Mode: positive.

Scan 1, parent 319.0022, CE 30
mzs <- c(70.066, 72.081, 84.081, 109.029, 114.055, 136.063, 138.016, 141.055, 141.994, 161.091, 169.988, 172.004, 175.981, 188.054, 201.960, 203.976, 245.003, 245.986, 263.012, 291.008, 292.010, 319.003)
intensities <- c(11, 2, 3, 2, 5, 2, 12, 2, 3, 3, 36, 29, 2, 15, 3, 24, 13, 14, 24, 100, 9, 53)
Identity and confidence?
C8H12N2NaO6S2+; most likely C8H12N2O6S2 as [M+Na]+. No structure assigned. This ion alone may not settle the call. It comes off at 331 s.
Assigned peaks: 70.066: C4H8N+; 114.055: C5H8NO2+; 138.016: C4H5NNaO3+ (loss of C4H7NO3S2); 169.988: C4H5NNaO3S+ (loss of C4H7NO3S); 172.004: C4H7NNaO3S+ (loss of C4H5NO3S); 203.976: C4H7NNaO3S2+ (loss of C4H5NO3); 245.003: C6H10N2NaO3S2+ (loss of C2H2O3); 245.986: C6H9NNaO4S2+ (loss of C2H3NO2); 291.008: C7H12N2NaO5S2+ (loss of CO); 319.003: precursor

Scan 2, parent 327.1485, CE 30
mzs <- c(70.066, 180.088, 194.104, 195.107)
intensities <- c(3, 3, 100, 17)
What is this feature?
C13H20N5O5+; most likely C13H19N5O5 as [M+H]+. No structure assigned. Likely class: Purine nucleosides. The selected precursor is its M+1 isotope peak. It comes off at 336 s.

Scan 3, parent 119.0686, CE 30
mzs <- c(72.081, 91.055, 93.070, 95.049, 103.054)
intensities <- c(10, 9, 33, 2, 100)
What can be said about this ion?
No annotation. The spectrum may be mixed. It comes off at 349 s.

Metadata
Sample origin: Mus musculus
Instrument: Thermo Q Exactive Orbitrap
Study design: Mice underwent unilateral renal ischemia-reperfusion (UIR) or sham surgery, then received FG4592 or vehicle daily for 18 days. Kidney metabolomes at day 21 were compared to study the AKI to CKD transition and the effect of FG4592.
Method: positive mode
Material: kidney
Strain: C57BL/6
Treatment: unilateral ischemia-reperfusion (UIR)
Time: day 21 after surgery
Project: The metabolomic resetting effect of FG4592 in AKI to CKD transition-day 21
